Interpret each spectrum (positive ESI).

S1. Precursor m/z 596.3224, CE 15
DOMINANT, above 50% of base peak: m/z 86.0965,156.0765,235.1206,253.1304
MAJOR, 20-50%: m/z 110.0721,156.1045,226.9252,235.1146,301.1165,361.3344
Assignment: Unassigned. The spectrum may be mixed. Eluted at 267 s.

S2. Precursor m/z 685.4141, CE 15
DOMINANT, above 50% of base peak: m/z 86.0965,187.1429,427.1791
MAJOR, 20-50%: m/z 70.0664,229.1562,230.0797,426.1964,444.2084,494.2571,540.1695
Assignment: Unassigned. The spectrum may be mixed. Eluted at 273 s.

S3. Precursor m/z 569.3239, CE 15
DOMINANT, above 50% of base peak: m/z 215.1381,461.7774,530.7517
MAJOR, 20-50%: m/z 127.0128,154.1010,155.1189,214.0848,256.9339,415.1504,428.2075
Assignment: Likely multiply charged ion. This ion alone may not settle the call. The spectrum may be mixed. Eluted at 274 s.

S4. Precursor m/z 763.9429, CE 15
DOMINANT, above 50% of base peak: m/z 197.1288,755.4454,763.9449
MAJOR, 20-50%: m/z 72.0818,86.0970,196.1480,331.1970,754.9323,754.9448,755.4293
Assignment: No confident match or formula. The spectrum may be mixed. Eluted at 276 s.

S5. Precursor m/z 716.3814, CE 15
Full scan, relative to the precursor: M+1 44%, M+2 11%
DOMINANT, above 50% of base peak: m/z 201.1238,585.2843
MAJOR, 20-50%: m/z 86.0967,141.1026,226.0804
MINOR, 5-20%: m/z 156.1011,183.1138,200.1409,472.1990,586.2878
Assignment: Unknown. Eluted at 279 s.

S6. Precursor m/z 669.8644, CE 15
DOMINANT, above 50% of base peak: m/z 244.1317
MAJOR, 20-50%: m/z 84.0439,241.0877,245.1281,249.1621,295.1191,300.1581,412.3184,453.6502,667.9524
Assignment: Unknown. The spectrum may be mixed. Eluted at 280 s.

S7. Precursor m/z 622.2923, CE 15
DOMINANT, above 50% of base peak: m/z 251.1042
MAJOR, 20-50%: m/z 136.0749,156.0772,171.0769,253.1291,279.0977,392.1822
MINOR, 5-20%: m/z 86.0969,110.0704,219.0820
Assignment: No annotation. The spectrum may be mixed. Eluted at 284 s.

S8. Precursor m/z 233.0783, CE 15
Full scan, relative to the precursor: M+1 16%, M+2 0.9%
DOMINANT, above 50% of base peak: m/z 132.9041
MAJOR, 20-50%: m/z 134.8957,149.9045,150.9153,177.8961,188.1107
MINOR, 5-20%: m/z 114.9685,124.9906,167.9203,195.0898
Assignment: Likely inorganic or metal-containing ion. This scan alone may not settle the call. Eluted at 286 s.

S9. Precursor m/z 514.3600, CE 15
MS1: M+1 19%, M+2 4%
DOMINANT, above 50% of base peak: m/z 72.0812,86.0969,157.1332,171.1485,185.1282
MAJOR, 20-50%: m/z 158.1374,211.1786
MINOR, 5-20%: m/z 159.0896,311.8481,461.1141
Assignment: Tentative composition C25H48N5O6+. The call may need more than this one scan. Eluted at 288 s.
Peaks: 185.1282 = C9H17N2O2+; 171.1485 = C9H19N2O+; 157.1332 = C8H17N2O+; 86.0969 = C5H12N+; 72.0812 = C4H10N+

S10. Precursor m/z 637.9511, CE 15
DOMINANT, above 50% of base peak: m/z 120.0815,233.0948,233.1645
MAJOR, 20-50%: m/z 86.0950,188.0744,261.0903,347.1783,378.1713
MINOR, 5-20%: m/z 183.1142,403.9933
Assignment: No confident match or formula. The spectrum may be mixed. Eluted at 294 s.

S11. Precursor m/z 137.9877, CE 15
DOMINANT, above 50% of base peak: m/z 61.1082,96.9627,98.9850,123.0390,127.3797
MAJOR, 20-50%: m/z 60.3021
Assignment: Likely inorganic or metal-containing ion. This scan alone may not settle the call. Eluted at 296 s.

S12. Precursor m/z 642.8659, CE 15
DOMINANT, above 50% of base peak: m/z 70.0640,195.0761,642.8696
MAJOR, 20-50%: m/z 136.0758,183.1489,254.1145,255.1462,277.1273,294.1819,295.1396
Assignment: No annotation. The spectrum may be mixed. Eluted at 302 s.

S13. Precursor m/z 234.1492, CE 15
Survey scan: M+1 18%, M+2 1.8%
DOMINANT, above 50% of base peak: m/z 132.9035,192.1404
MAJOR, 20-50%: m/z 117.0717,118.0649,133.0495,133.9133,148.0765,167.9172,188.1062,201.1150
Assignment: Tentative composition C14H20NO2+. Much of the strong signal is not assigned to this ion. Eluted at 304 s.

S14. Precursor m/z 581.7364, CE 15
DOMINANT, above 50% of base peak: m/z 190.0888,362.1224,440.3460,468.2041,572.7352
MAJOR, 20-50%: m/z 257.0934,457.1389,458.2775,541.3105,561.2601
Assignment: Unassigned. The spectrum may be mixed. Eluted at 309 s.

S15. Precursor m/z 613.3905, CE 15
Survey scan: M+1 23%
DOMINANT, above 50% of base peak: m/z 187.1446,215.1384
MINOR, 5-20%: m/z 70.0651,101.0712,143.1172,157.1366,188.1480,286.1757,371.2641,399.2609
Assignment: No confident match or formula. Eluted at 314 s.

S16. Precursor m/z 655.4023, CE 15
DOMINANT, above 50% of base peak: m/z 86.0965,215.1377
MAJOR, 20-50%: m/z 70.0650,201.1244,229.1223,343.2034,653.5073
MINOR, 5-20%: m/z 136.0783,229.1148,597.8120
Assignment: No confident match or formula. The spectrum may be mixed. Eluted at 317 s.

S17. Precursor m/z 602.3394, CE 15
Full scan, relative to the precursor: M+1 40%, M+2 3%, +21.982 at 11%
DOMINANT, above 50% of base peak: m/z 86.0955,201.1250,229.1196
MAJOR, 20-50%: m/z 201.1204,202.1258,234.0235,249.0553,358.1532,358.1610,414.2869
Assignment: Not annotated. Eluted at 321 s.

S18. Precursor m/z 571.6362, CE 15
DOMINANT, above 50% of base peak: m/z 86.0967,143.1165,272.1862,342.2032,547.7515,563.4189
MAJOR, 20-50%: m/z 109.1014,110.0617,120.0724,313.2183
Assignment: Unassigned. The spectrum may be mixed. Eluted at 325 s.

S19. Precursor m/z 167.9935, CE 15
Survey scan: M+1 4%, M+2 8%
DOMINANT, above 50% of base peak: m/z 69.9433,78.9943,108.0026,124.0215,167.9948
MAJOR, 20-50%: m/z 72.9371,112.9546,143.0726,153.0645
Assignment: Tentative composition C7H6NS2+. Much of the strong signal is not assigned to this ion. Eluted at 326 s.

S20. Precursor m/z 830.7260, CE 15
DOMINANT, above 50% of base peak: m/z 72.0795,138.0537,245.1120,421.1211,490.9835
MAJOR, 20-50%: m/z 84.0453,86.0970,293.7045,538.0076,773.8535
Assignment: Likely multiply charged ion. This ion alone may not settle the call. The spectrum may be mixed. Eluted at 328 s.

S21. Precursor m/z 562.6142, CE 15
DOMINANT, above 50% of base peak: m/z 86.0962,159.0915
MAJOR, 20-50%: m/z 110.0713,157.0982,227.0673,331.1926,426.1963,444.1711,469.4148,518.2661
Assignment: Unknown. The spectrum may be mixed. Eluted at 330 s.

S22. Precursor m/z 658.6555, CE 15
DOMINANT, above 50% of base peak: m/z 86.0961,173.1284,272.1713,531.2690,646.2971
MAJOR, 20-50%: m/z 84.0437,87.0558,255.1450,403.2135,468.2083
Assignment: No annotation. The spectrum may be mixed. Eluted at 336 s.

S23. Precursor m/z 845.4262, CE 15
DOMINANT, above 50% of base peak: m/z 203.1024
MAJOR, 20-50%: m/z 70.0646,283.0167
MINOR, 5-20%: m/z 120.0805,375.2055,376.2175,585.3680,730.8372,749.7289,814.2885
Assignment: Not annotated. The spectrum may be mixed. Eluted at 337 s.

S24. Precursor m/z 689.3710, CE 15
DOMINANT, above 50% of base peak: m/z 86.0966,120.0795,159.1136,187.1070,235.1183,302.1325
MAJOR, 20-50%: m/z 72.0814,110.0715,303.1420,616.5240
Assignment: No confident match or formula. The spectrum may be mixed. Eluted at 342 s.

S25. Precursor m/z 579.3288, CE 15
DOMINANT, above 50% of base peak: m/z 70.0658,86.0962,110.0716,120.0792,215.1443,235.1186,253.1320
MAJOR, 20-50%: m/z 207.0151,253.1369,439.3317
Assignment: Unknown. The spectrum may be mixed. Eluted at 342 s.

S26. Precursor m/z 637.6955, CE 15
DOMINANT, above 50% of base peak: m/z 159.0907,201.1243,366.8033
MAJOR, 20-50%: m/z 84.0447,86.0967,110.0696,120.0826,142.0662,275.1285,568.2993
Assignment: Unassigned. The spectrum may be mixed. Eluted at 345 s.

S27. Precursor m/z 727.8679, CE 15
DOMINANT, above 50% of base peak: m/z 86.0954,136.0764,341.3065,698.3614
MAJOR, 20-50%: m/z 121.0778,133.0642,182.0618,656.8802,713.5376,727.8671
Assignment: Not annotated. The spectrum may be mixed. Eluted at 351 s.

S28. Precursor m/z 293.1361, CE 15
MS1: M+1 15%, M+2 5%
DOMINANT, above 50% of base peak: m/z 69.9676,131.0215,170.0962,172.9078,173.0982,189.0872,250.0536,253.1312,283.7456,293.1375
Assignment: No annotation. Eluted at 354 s.

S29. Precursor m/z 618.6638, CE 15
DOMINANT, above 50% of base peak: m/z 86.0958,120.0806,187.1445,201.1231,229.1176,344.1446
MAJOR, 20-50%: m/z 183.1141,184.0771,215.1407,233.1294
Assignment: Not annotated. The spectrum may be mixed. Eluted at 354 s.

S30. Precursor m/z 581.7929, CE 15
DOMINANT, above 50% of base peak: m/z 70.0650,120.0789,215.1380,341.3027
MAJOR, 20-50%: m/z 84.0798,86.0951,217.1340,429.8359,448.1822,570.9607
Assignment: Not annotated. The spectrum may be mixed. Eluted at 355 s.

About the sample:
MS platform: Waters SYNAPT G2-S
